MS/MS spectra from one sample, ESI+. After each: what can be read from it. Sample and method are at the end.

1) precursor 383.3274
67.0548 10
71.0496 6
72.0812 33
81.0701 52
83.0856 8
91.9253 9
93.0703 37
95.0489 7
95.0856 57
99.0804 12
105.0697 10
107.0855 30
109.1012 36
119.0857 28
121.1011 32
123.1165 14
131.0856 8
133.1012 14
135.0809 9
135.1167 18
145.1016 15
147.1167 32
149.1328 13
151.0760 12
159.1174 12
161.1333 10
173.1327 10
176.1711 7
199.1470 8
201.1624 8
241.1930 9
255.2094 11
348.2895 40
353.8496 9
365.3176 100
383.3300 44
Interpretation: Likely formula C22H42N2O3 ([M+H]+, ion C22H43N2O3+). A better scan would help confirm this. Estimated probability 0.88. tR 4.6 min.
Peak formulas, by exact mass: 67.0548 C5H7+; 71.0496 C4H7O+; 72.0812 C4H10N+; 81.0701 C6H9+; 83.0856 C6H11+; 93.0703 C7H9+; 95.0489 C6H7O+; 95.0856 C7H11+; 99.0804 C6H11O+; 105.0697 C8H9+; 107.0855 C8H11+; 109.1012 C8H13+; 119.0857 C9H11+; 121.1011 C9H13+; 123.1165 C9H15+; 131.0856 C10H11+; 133.1012 C10H13+; 135.0809 C9H11O+; 135.1167 C10H15+; 145.1016 C11H13+; 147.1167 C11H15+; 149.1328 C11H17+; 151.0760 C9H11O2+; 159.1174 C12H15+; 161.1333 C12H17+; 173.1327 C13H17+; 348.2895 C22H38NO2+ loss of H2O + NH3; 365.3176 C22H41N2O2+ loss of H2O; 383.3300 C22H43N2O3+ (precursor)

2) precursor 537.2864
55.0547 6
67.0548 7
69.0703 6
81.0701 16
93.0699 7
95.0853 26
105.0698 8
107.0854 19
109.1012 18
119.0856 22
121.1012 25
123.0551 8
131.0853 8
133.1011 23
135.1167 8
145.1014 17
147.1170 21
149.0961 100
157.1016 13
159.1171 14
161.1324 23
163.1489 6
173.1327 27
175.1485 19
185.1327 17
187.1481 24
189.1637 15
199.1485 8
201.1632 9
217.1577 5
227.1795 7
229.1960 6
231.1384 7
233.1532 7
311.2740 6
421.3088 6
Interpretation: Fragments with one fitting formula: 173.1327 C13H17+, 163.1489 C12H19+, 161.1324 C12H17+, 159.1171 C12H15+, 157.1016 C12H13+, 147.1170 C11H15+, 145.1014 C11H13+, 135.1167 C10H15+, 133.1011 C10H13+, 131.0853 C10H11+, 121.1012 C9H13+, 119.0856 C9H11+, 109.1012 C8H13+, 107.0854 C8H11+, 105.0698 C8H9+, 95.0853 C7H11+, 93.0699 C7H9+, 81.0701 C6H9+, 69.0703 C5H9+, 67.0548 C5H7+, 55.0547 C4H7+. Tentative formulas, best first: C32H41O7+, score 0.17. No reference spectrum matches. tR 4.8 min.

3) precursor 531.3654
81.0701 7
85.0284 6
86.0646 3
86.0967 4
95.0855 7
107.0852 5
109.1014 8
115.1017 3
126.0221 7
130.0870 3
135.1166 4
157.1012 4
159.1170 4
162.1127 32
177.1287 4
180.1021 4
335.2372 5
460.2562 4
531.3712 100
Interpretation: Fragments with one fitting formula: 162.1127 C7H16NO3+, 159.1170 C12H15+, 157.1012 C12H13+, 135.1166 C10H15+, 130.0870 C6H12NO2+, 109.1014 C8H13+, 107.0852 C8H11+, 95.0855 C7H11+, 86.0967 C5H12N+, 85.0284 C4H5O2+, 81.0701 C6H9+. No formula scored well. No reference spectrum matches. tR 4.6 min.

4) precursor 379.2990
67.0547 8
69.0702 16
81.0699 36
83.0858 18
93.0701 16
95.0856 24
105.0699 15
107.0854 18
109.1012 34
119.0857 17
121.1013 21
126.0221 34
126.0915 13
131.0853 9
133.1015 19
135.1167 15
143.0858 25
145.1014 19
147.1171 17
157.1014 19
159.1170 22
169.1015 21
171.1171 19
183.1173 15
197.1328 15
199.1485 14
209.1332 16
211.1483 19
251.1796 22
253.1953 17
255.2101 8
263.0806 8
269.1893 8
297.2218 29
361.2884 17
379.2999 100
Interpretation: Tentative composition C27H39O+. Estimated probability 0.72. tR 4.3 min.
Peak formulas, by exact mass: 67.0547 C5H7+; 69.0702 C5H9+; 81.0699 C6H9+; 83.0858 C6H11+; 93.0701 C7H9+; 95.0856 C7H11+; 105.0699 C8H9+; 107.0854 C8H11+; 109.1012 C8H13+; 119.0857 C9H11+; 121.1013 C9H13+; 131.0853 C10H11+; 133.1015 C10H13+; 135.1167 C10H15+; 143.0858 C11H11+; 145.1014 C11H13+; 147.1171 C11H15+; 157.1014 C12H13+; 159.1170 C12H15+; 169.1015 C13H13+; 171.1171 C13H15+; 183.1173 C14H15+; 197.1328 C15H17+; 199.1485 C15H19+; 209.1332 C16H17+; 211.1483 C16H19+; 251.1796 C19H23+; 253.1953 C19H25+; 255.2101 C19H27+; 269.1893 C19H25O+; 297.2218 C21H29O+ loss of C6H10; 361.2884 C27H37+ loss of H2O; 379.2999 C27H39O+ (precursor)
Structure candidates for C27H42O3 [M+H-2H2O]+, most likely first: CC(C=CCC(C)(C)O)C1CCC2C3=CC=C4CC(O)CC(O)C4(C)C3CCC21C 0.23; C=C1C(=CC=C2CCCC3(C)C2CCC3C(C)CCC(O)C2CC2)CC(O)CC1O 0.04; not listed 0.73

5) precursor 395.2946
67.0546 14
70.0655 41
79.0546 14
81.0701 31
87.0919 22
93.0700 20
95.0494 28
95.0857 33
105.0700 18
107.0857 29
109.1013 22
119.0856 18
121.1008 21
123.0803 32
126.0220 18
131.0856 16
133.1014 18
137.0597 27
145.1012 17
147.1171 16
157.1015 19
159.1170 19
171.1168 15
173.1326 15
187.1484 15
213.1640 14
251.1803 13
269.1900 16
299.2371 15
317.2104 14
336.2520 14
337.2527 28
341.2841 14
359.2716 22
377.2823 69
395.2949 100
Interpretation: Fragments with one fitting formula: 173.1326 C13H17+, 171.1168 C13H15+, 159.1170 C12H15+, 157.1015 C12H13+, 147.1171 C11H15+, 145.1012 C11H13+, 133.1014 C10H13+, 131.0856 C10H11+, 121.1008 C9H13+, 119.0856 C9H11+, 109.1013 C8H13+, 107.0857 C8H11+, 105.0700 C8H9+, 95.0857 C7H11+, 95.0494 C6H7O+, 93.0700 C7H9+, 87.0919 C4H11N2+, 81.0701 C6H9+, 79.0546 C6H7+, 70.0655 C4H8N+, 67.0546 C5H7+. Commonly read as 70.0655 (proline immonium), though other structures fit. No formula scored well. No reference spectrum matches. tR 4.4 min.

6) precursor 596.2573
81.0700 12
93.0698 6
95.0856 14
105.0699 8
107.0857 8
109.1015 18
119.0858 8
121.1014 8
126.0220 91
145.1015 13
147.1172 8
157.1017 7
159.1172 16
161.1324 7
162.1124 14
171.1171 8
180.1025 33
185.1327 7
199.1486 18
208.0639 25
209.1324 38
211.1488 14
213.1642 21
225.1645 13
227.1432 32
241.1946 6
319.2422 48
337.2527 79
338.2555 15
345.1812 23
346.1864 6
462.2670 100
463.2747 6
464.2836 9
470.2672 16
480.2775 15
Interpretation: [M+H]+ of C26H45NO10S2; a weak lead is 3-Sulfocholyltaurine, CC(CCC(=O)NCCS(=O)(=O)O)C1CCC2C3C(O)CC4CC(OS(=O)(=O)O)CCC4(C)C3CC(O)C12C or something close to it. Likely class: Steroids and steroid derivatives. Estimated probability 0.52. tR 4.6 min.
Peak formulas, by exact mass: 81.0700 C6H9+; 93.0698 C7H9+; 95.0856 C7H11+; 105.0699 C8H9+; 107.0857 C8H11+; 109.1015 C8H13+; 119.0858 C9H11+; 121.1014 C9H13+; 126.0220 C2H8NO3S+; 145.1015 C11H13+; 147.1172 C11H15+; 157.1017 C12H13+; 159.1172 C12H15+; 161.1324 C12H17+; 162.1124 C7H16NO3+; 171.1171 C13H15+; 180.1025 C10H14NO2+; 185.1327 C14H17+; 199.1486 C15H19+; 208.0639 C7H14NO4S+; 209.1324 C16H17+; 211.1488 C16H19+; 213.1642 C16H21+; 225.1645 C17H21+; 227.1432 C16H19O+; 241.1946 C18H25+; 319.2422 C24H31+; 337.2527 C24H33O+; 463.2747 C23H43O7S+; 464.2836 C22H42NO9+
Structure candidates for C26H45NO10S2 [M+H]+, most likely first: 3-Sulfocholyltaurine, CC(CCC(=O)NCCS(=O)(=O)O)C1CCC2C3C(O)CC4CC(OS(=O)(=O)O)CCC4(C)C3CC(O)C12C 0.11; CC(CCC(=O)NCCS(=O)(=O)O)C1CCC2C3C(OS(=O)(=O)O)CC4CC(O)CCC4(C)C3CC(O)C12C 0.08; CC(CCC(=O)NCCS(=O)(=O)O)C1CCC2C3C(OS(=O)(=O)O)C(O)C4CC(O)CCC4(C)C3CCC12C 0.03; not listed 0.78

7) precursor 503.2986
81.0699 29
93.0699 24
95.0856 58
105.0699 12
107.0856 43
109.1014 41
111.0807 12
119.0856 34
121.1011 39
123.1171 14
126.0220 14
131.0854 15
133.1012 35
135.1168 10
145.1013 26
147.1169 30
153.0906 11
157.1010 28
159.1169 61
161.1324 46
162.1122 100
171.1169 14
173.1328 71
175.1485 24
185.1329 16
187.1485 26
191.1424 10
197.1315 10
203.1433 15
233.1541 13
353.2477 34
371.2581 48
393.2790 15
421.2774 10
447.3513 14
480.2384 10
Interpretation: The ion is C29H43O7+. A better scan would help confirm this. Estimated probability 0.95. tR 4.8 min.
Peak formulas, by exact mass: 81.0699 C6H9+; 93.0699 C7H9+; 95.0856 C7H11+; 105.0699 C8H9+; 107.0856 C8H11+; 109.1014 C8H13+; 111.0807 C7H11O+; 119.0856 C9H11+; 121.1011 C9H13+; 123.1171 C9H15+; 131.0854 C10H11+; 133.1012 C10H13+; 135.1168 C10H15+; 145.1013 C11H13+; 147.1169 C11H15+; 153.0906 C9H13O2+; 157.1010 C12H13+; 159.1169 C12H15+; 161.1324 C12H17+; 171.1169 C13H15+; 173.1328 C13H17+; 175.1485 C13H19+; 185.1329 C14H17+; 187.1485 C14H19+; 191.1424 C13H19O+; 197.1315 C15H17+; 203.1433 C14H19O+; 233.1541 C15H21O2+; 353.2477 C24H33O2+; 371.2581 C24H35O3+; 393.2790 C27H37O2+

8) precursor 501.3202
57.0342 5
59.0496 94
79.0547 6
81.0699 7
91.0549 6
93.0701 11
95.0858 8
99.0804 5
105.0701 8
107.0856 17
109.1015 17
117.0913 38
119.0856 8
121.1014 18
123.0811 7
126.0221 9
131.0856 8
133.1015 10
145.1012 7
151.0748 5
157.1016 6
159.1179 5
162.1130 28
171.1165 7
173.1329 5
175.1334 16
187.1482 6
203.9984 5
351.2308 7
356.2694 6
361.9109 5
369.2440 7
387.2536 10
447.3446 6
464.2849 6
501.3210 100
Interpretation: Tentative composition C30H45O6+. Estimated probability 0.57. tR 4.6 min.
Peak formulas, by exact mass: 57.0342 C3H5O+; 59.0496 C3H7O+; 79.0547 C6H7+; 81.0699 C6H9+; 91.0549 C7H7+; 93.0701 C7H9+; 95.0858 C7H11+; 99.0804 C6H11O+; 105.0701 C8H9+; 107.0856 C8H11+; 109.1015 C8H13+; 117.0913 C6H13O2+; 119.0856 C9H11+; 121.1014 C9H13+; 123.0811 C8H11O+; 131.0856 C10H11+; 133.1015 C10H13+; 145.1012 C11H13+; 151.0748 C9H11O2+; 157.1016 C12H13+; 159.1179 C12H15+; 171.1165 C13H15+; 173.1329 C13H17+; 175.1334 C9H19O3+; 187.1482 C14H19+; 351.2308 C24H31O2+; 369.2440 C24H33O3+; 387.2536 C24H35O4+; 501.3210 C30H45O6+ (precursor)

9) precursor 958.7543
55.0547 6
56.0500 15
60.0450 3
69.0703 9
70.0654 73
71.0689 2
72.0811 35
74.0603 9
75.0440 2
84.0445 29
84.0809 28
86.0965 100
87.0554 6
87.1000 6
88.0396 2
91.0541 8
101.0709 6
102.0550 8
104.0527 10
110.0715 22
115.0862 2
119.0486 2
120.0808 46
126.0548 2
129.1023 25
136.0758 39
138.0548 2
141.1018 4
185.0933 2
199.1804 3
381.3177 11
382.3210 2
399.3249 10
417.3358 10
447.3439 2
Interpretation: Fragments with one fitting formula: 136.0758 C8H10NO+, 129.1023 C6H13N2O+, 120.0808 C8H10N+, 102.0550 C4H8NO2+, 101.0709 C4H9N2O+, 91.0541 C7H7+, 87.0554 C3H7N2O+, 86.0965 C5H12N+, 84.0809 C5H10N+, 84.0445 C4H6NO+, 74.0603 C3H8NO+, 72.0811 C4H10N+, 70.0654 C4H8N+, 69.0703 C5H9+, 56.0500 C3H6N+, 55.0547 C4H7+. Commonly read as 136.0758 (tyrosine immonium), 120.0808 (phenylalanine immonium), 86.0965 (leucine or isoleucine immonium), though other structures fit. No formula scored well. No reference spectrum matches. tR 4.5 min.

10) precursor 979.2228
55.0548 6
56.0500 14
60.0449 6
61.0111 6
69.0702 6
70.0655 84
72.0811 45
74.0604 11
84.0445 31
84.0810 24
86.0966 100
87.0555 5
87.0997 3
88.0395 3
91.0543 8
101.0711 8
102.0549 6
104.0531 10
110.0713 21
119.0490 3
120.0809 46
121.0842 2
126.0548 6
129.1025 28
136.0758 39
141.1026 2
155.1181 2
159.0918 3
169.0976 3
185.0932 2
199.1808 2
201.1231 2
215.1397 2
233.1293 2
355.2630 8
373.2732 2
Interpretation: Fragments with one fitting formula: 136.0758 C8H10NO+, 129.1025 C6H13N2O+, 120.0809 C8H10N+, 102.0549 C4H8NO2+, 101.0711 C4H9N2O+, 91.0543 C7H7+, 87.0555 C3H7N2O+, 86.0966 C5H12N+, 84.0810 C5H10N+, 84.0445 C4H6NO+, 74.0604 C3H8NO+, 72.0811 C4H10N+, 70.0655 C4H8N+, 69.0702 C5H9+, 60.0449 C2H6NO+, 56.0500 C3H6N+, 55.0548 C4H7+. Commonly read as 136.0758 (tyrosine immonium), 120.0809 (phenylalanine immonium), 86.0966 (leucine or isoleucine immonium), though other structures fit. No formula scored well. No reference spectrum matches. tR 4.5 min.

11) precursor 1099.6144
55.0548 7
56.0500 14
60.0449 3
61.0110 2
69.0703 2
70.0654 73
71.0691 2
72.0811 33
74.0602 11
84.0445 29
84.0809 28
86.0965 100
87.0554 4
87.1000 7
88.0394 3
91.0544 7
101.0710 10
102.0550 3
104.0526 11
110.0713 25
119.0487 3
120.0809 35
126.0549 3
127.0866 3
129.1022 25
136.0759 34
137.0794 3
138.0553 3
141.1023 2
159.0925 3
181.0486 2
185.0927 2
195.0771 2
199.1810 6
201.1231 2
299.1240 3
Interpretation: Fragments with one fitting formula: 136.0759 C8H10NO+, 120.0809 C8H10N+, 110.0713 C5H8N3+, 101.0710 C4H9N2O+, 91.0544 C7H7+, 86.0965 C5H12N+, 84.0809 C5H10N+, 84.0445 C4H6NO+, 74.0602 C3H8NO+, 72.0811 C4H10N+, 70.0654 C4H8N+, 56.0500 C3H6N+, 55.0548 C4H7+. Commonly read as 136.0759 (tyrosine immonium), 120.0809 (phenylalanine immonium), 110.0713 (histidine immonium), though other structures fit. No formula scored well. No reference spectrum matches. tR 4.6 min.

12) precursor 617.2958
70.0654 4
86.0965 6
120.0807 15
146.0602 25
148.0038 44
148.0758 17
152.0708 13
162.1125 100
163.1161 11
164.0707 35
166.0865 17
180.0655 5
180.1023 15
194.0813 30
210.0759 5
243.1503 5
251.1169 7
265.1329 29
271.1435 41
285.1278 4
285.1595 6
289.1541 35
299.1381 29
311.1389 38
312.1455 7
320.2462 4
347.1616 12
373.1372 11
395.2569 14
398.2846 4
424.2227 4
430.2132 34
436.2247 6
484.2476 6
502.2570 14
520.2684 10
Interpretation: Tentative composition C34H41N4O7+. Estimated probability 0.50. tR 4.7 min.
Peak formulas, by exact mass: 70.0654 C4H8N+; 86.0965 C5H12N+; 120.0807 C8H10N+; 146.0602 C9H8NO+; 148.0758 C9H10NO+; 152.0708 C8H10NO2+; 162.1125 C7H16NO3+; 164.0707 C9H10NO2+; 166.0865 C9H12NO2+; 180.0655 C9H10NO3+; 180.1023 C10H14NO2+; 194.0813 C10H12NO3+; 210.0759 C10H12NO4+; 243.1503 C15H19N2O+; 251.1169 C16H15N2O+; 265.1329 C17H17N2O+; 271.1435 C16H19N2O2+; 285.1595 C17H21N2O2+; 289.1541 C16H21N2O3+; 299.1381 C17H19N2O3+; 311.1389 C18H19N2O3+; 312.1455 C15H22NO6+; 347.1616 C18H23N2O5+; 398.2846 C29H36N+; 430.2132 C26H28N3O3+; 484.2476 C31H34NO4+; 520.2684 C31H38NO6+ loss of C3H3N3O

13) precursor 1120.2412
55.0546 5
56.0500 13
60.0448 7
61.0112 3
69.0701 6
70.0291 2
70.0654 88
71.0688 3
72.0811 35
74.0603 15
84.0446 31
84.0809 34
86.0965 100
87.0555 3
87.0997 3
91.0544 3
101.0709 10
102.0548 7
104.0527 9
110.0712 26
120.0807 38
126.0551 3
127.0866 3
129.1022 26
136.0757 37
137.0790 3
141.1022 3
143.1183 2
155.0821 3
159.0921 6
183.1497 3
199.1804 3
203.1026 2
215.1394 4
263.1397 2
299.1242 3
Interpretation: Fragments with one fitting formula: 159.0921 C10H11N2+, 136.0757 C8H10NO+, 120.0807 C8H10N+, 110.0712 C5H8N3+, 102.0548 C4H8NO2+, 101.0709 C4H9N2O+, 86.0965 C5H12N+, 84.0809 C5H10N+, 84.0446 C4H6NO+, 74.0603 C3H8NO+, 72.0811 C4H10N+, 70.0654 C4H8N+, 69.0701 C5H9+, 60.0448 C2H6NO+, 56.0500 C3H6N+, 55.0546 C4H7+. Commonly read as 136.0757 (tyrosine immonium), 120.0807 (phenylalanine immonium), 110.0712 (histidine immonium), though other structures fit. No formula scored well. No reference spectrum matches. tR 4.6 min.

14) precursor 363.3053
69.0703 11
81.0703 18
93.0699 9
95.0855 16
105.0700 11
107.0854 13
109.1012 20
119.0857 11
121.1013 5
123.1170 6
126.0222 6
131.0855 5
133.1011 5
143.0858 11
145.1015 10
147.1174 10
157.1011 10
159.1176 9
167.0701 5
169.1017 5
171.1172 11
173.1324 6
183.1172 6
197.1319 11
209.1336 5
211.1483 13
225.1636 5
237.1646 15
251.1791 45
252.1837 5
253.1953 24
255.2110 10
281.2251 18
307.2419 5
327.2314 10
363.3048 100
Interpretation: Likely formula C27H42O2 ([M+H-2H2O]+, ion C27H39+). Estimated probability 0.75. tR 4.4 min.
Peak formulas, by exact mass: 69.0703 C5H9+; 81.0703 C6H9+; 93.0699 C7H9+; 95.0855 C7H11+; 105.0700 C8H9+; 107.0854 C8H11+; 109.1012 C8H13+; 119.0857 C9H11+; 121.1013 C9H13+; 123.1170 C9H15+; 131.0855 C10H11+; 133.1011 C10H13+; 143.0858 C11H11+; 145.1015 C11H13+; 147.1174 C11H15+; 157.1011 C12H13+; 159.1176 C12H15+; 169.1017 C13H13+; 171.1172 C13H15+; 173.1324 C13H17+; 183.1172 C14H15+; 197.1319 C15H17+; 209.1336 C16H17+; 211.1483 C16H19+; 225.1636 C17H21+; 237.1646 C18H21+; 251.1791 C19H23+; 253.1953 C19H25+; 255.2110 C19H27+; 281.2251 C21H29+ loss of C6H10; 307.2419 C23H31+ loss of C4H8; 363.3048 C27H39+ (precursor)
Structure candidates for C27H42O2 [M+H-2H2O]+, most likely first: CC(C)=CC(O)CC(C)C1CC=C2C3=C(CCC21C)C1(C)CCC(O)CC1CC3 (in silico) 0.08; CC(CC=CC(C)(C)O)C1CCC2C3=CC=C4CC(O)CCC4(C)C3CCC21C (in silico) 0.04; not listed 0.88

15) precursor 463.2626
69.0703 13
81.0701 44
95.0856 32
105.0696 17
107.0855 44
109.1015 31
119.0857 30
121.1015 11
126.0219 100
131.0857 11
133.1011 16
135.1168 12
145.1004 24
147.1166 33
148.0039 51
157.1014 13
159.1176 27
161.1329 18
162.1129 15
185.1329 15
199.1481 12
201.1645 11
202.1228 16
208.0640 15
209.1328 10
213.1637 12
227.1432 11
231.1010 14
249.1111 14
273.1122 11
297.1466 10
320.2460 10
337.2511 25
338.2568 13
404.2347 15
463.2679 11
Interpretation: Fragments with one fitting formula: 162.1129 C7H16NO3+, 161.1329 C12H17+, 159.1176 C12H15+, 157.1014 C12H13+, 147.1166 C11H15+, 145.1004 C11H13+, 135.1168 C10H15+, 133.1011 C10H13+, 131.0857 C10H11+, 121.1015 C9H13+, 119.0857 C9H11+, 109.1015 C8H13+, 107.0855 C8H11+, 105.0696 C8H9+, 95.0856 C7H11+, 81.0701 C6H9+, 69.0703 C5H9+. No formula scored well. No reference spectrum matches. tR 4.7 min.

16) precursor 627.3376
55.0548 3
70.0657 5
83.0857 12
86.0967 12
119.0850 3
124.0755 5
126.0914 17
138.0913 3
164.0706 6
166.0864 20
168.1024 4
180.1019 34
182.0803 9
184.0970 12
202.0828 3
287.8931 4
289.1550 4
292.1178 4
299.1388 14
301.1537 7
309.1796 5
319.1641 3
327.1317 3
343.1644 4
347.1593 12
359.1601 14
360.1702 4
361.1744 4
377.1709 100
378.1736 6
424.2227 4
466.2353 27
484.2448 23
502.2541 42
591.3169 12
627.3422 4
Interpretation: Tentative composition C33H47N4O8+. Estimated probability 0.63. tR 4.3 min.
Peak formulas, by exact mass: 70.0657 C4H8N+; 83.0857 C6H11+; 86.0967 C5H12N+; 124.0755 C7H10NO+; 126.0914 C7H12NO+; 164.0706 C9H10NO2+; 166.0864 C9H12NO2+; 168.1024 C9H14NO2+; 180.1019 C10H14NO2+; 184.0970 C9H14NO3+; 289.1550 C16H21N2O3+; 299.1388 C17H19N2O3+; 301.1537 C17H21N2O3+; 309.1796 C16H25N2O4+; 343.1644 C19H23N2O4+; 347.1593 C18H23N2O5+; 359.1601 C19H23N2O5+; 361.1744 C19H25N2O5+; 377.1709 C19H25N2O6+; 484.2448 C26H34N3O6+; 502.2541 C26H36N3O7+; 591.3169 C33H43N4O6+ loss of 2 H2O; 627.3422 C33H47N4O8+ (precursor)
